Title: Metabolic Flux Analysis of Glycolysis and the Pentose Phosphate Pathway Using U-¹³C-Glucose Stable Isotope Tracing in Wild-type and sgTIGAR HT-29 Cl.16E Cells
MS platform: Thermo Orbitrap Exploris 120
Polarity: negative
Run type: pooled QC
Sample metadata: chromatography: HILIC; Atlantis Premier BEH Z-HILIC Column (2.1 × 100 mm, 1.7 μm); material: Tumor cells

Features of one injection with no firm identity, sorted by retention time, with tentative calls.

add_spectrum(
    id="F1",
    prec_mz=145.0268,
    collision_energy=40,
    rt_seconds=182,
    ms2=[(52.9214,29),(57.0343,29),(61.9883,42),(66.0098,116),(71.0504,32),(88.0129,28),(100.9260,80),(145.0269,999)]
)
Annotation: The ion is C5HN6-. A better scan would help confirm this.

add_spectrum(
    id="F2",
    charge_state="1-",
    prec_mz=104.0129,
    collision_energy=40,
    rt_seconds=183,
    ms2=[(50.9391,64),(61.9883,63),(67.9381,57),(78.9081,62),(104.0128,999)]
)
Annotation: Likely inorganic or metal-containing ion.

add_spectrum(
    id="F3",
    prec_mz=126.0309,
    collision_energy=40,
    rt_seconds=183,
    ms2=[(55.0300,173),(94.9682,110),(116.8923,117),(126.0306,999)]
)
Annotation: Ion C4H4N3O2-, likely [M-H]- of C4H5N3O2; structure open.

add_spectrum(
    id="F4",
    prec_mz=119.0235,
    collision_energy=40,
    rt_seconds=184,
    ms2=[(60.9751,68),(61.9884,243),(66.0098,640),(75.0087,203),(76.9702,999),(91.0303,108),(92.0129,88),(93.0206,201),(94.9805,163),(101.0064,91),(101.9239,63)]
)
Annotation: By mass alone: 91.0303 C5H3N2-, 75.0087 C2H3O3-. No formula scored well. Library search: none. The spectrum may be mixed.

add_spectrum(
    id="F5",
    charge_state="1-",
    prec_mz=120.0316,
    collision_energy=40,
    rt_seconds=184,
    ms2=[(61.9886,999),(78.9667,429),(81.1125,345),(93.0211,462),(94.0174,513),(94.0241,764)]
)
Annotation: Tentative composition C4H2N5-. Much of the strong signal is not assigned to this ion.

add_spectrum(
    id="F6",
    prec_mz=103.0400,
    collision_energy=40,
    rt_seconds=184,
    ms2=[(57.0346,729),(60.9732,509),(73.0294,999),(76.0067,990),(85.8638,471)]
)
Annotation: The ion is C4H7O3-. The spectrum may be mixed.

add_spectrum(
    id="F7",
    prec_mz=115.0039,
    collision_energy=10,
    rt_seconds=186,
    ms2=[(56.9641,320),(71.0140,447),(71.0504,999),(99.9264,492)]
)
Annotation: Tentative composition C4H3O4-.

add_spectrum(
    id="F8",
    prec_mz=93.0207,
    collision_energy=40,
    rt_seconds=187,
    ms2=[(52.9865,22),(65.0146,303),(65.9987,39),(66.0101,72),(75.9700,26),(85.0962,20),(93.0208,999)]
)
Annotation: Ion C3HN4-, likely [M-H]- of C3H2N4; structure open.

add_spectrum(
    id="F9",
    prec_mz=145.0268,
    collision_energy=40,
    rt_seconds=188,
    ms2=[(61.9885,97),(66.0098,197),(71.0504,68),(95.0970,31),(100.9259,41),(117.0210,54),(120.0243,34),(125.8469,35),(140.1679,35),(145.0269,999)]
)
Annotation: The ion is C5HN6-. A better scan would help confirm this.

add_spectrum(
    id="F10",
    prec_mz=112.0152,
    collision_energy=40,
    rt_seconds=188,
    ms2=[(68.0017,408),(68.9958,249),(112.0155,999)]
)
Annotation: Ion C3H2N3O2-, likely [M-H]- of C3H3N3O2; structure open. The spectrum may be mixed.
Peak formulas, by exact mass: 112.0155 C3H2N3O2- precursor; 68.0017 C2N2O-•

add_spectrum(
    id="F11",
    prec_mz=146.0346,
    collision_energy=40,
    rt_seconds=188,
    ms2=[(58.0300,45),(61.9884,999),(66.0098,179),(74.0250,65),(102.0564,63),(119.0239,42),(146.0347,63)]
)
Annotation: By mass alone: 74.0250 C2H4NO2-. No formula scored well. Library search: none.

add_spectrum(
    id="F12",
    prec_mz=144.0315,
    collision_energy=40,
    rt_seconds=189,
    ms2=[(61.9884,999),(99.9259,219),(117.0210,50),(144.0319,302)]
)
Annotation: Tentative composition C6H2N5-. Much of the strong signal is not assigned to this ion.

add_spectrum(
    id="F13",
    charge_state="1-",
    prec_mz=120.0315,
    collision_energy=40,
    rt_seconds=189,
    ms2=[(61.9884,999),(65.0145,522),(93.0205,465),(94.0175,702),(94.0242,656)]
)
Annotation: Tentative composition C4H2N5-. Much of the strong signal is not assigned to this ion.

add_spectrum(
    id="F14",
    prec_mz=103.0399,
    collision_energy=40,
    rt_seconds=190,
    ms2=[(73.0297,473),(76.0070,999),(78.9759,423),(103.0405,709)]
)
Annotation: Tentative composition C4H7O3-. The spectrum may be mixed.

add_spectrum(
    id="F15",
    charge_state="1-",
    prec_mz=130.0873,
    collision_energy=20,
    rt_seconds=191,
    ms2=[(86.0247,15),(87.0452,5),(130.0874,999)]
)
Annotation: Ion C6H12NO2-, likely [M-H]- of C6H13NO2; structure open. A better scan would help confirm this.
Peak formulas, by exact mass: 130.0874 C6H12NO2- precursor; 87.0452 C4H7O2- (C2H5N lost); 86.0247 C3H4NO2- (C3H8 lost)

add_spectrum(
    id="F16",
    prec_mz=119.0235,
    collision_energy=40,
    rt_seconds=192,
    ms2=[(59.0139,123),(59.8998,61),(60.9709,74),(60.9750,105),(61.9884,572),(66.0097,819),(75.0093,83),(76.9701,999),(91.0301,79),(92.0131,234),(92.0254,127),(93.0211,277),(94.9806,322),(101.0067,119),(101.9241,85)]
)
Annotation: By mass alone: 91.0301 C5H3N2-, 75.0093 C2H3O3-, 59.0139 C2H3O2-. No formula scored well. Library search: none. The spectrum may be mixed.

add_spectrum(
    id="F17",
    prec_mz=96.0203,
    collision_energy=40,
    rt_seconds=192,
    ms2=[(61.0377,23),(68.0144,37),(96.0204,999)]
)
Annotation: The ion is C3H2N3O-. A better scan would help confirm this.

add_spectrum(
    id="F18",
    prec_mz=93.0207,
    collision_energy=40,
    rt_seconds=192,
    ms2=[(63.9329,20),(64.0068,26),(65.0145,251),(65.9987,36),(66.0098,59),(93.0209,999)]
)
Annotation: Ion C3HN4-, likely [M-H]- of C3H2N4; structure open.

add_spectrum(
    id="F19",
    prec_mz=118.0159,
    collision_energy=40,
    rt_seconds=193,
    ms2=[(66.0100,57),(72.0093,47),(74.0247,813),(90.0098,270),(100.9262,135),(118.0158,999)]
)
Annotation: By mass alone: 74.0247 C2H4NO2-, 72.0093 C2H2NO2-. Often a marker: 74.0247 (glycinate); isomers are possible. No formula scored well. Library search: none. The spectrum may be mixed.

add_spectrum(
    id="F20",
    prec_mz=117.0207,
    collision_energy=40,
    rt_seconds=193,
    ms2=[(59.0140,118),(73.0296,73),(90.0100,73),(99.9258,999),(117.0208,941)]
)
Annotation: Likely inorganic or metal-containing ion. The spectrum may be mixed.

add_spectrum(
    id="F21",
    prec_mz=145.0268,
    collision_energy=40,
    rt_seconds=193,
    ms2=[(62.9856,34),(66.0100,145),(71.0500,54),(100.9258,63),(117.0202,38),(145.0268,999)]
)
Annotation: Tentative composition C5HN6-.

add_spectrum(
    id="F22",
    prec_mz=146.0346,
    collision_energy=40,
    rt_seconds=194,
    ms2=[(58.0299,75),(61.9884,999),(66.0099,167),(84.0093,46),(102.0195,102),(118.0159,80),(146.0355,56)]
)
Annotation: By mass alone: 102.0195 C3H4NO3-. No formula scored well. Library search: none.
